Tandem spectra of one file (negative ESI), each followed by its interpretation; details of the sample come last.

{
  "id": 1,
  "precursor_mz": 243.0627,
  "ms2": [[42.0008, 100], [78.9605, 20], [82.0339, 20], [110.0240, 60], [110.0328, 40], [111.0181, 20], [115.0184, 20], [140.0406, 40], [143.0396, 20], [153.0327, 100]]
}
The ion is C9H11N2O6-. Some main peaks are unassigned, so the spectrum may be mixed. RT 237 s.

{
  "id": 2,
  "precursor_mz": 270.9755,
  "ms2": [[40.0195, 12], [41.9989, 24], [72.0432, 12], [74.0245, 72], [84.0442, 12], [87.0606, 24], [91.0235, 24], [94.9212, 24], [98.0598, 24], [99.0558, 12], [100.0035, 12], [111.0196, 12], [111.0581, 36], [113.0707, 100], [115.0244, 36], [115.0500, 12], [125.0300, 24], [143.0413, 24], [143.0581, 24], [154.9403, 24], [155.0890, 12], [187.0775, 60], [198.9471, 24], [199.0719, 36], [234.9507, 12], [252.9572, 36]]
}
Small ions: 100.0035 C3H2NO3-, 40.0195 C2H2N-. RT 238 s.

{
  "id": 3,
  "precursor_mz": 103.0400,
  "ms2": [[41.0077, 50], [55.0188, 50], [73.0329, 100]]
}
Ion C4H7O3-, likely [M-H]- of C4H8O3; structure open. RT 235 s.

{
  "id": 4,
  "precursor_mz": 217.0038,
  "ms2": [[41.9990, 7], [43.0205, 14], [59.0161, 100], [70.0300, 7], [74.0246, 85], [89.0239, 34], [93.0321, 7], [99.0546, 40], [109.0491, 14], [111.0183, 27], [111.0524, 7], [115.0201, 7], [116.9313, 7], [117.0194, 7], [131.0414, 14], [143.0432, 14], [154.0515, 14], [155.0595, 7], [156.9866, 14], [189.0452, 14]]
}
Small ions: 89.0239 C3H5O3-, 74.0246 C2H4NO2-, 70.0300 C3H4NO-. Commonly read as 89.0239 (lactate), 74.0246 (glycinate), though other structures fit. RT 234 s.

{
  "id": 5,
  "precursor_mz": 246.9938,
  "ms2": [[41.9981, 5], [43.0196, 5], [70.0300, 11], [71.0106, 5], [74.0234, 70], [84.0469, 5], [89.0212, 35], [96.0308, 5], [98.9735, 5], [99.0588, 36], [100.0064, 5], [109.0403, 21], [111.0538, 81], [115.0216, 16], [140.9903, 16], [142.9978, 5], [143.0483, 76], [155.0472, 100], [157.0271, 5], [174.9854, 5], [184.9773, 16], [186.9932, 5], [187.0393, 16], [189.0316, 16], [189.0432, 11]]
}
Small ions: 43.0196 C2H3O-. RT 234 s.

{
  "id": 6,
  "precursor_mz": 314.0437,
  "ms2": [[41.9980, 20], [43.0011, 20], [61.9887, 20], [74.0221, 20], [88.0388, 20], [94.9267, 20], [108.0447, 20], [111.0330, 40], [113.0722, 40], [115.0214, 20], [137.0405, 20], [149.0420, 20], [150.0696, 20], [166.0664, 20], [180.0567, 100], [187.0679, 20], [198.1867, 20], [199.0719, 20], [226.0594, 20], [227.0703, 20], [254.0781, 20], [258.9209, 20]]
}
Small ions: 113.0722 C5H9N2O-. The spectrum may be mixed. RT 238 s.

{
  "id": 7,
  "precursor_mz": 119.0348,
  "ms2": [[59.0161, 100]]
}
The ion is C4H7O4-. A better scan would help confirm this. Some main peaks are unassigned, so the spectrum may be mixed. RT 238 s.

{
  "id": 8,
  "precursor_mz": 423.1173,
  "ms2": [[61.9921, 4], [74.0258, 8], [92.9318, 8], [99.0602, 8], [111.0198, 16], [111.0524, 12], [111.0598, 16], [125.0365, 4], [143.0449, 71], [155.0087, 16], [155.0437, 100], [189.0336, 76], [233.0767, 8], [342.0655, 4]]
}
Small ions: 143.0449 C5H7N2O3-, 74.0258 C2H4NO2-. RT 233 s.

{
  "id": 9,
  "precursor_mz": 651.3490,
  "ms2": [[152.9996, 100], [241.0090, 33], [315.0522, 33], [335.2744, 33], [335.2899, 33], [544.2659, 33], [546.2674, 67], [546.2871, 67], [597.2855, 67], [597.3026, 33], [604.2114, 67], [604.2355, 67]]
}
Fragments: 597.3026 C27H50O12P-, 315.0522 C16H11O7-. Ion formula probably C31H56O12P-. RT 237 s.

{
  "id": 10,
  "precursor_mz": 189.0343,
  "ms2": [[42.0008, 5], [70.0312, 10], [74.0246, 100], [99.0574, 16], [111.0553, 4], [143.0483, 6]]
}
Candidate ion formulas, none certain: C6H9N2O3S- (64% of fragment height). If right, neutral C6H10N2O3S, [M-H]-. Under C6H9N2O3S-: main product ions: 99.0574 C4H7N2O-, 74.0246 C2H4NO2-, 70.0312 C3H4NO-. RT 234 s.

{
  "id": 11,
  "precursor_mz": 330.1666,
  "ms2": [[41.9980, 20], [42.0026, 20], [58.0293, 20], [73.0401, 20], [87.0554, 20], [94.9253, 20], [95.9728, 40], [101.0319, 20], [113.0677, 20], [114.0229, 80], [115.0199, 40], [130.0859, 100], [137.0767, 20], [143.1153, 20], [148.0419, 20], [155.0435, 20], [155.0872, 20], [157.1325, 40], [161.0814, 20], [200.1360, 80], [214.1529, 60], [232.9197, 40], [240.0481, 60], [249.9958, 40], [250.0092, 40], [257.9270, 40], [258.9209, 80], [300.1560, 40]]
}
Neutral losses: CH2O to 300.1560. Small ions: 87.0554 C3H7N2O-, 73.0401 C2H5N2O-, 58.0293 C2H4NO-. RT 237 s.

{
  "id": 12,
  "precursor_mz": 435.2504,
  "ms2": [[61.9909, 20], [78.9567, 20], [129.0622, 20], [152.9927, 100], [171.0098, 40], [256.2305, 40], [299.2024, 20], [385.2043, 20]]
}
Ion formula probably C21H40O7P-. May be an in-source fragment. Some main peaks are unassigned, so the spectrum may be mixed. RT 236 s.

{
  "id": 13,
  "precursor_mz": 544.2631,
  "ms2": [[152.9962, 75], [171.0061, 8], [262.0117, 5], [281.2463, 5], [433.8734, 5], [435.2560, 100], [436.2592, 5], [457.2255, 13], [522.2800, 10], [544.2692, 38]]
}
The ion is C24H44NNaO9P-. This ion alone may not settle the call. RT 236 s.

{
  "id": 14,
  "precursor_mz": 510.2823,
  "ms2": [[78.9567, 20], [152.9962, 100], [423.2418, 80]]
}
Likely the lipid LPS 17:0 (C23H46NO9P, [M-H]-). Confidence 0.81. RT 237 s.

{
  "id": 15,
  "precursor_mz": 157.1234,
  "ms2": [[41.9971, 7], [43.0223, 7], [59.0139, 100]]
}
Ion C9H17O2-, likely [M-H]- of C9H18O2; structure open. Confidence 0.85. RT 235 s.
Chance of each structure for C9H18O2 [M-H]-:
Heptyl acetate, CCCCCCCOC(C)=O 0.15
other 0.85

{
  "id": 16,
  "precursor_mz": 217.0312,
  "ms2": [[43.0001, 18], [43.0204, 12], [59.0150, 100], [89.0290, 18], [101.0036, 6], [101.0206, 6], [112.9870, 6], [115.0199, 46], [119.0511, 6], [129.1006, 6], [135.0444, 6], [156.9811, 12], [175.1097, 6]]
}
Ion formula probably C6H8F3O5-. This ion alone may not settle the call. Confidence 0.70. RT 238 s.

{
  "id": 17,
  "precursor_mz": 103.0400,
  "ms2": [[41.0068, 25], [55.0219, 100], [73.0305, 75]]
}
The ion is C4H7O3-. A better scan would help confirm this. Some main peaks are unassigned, so the spectrum may be mixed. RT 237 s.

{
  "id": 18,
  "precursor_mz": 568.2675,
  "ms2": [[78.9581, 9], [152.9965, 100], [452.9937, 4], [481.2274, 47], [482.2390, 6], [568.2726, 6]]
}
Tentatively the lipid LPS 22:6 (C28H44NO9P, [M-H]-). Confidence 0.54. RT 233 s.

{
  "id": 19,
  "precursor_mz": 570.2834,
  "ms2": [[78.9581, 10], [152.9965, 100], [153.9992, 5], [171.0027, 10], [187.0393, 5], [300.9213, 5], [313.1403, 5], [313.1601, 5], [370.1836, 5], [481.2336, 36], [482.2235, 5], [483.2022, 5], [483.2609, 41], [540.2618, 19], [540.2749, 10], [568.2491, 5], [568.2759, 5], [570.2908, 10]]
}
Ion formula probably C28H45NO9P-. Class: Glycerophospholipids. Confidence 0.51. RT 233 s.

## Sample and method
Organism: Homo sapiens
Mass spectrometer: ABI Sciex 6600 TripleTOF
Material: Cultured cells
Strain: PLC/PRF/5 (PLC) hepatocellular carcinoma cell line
Genotype: wild type
Sample: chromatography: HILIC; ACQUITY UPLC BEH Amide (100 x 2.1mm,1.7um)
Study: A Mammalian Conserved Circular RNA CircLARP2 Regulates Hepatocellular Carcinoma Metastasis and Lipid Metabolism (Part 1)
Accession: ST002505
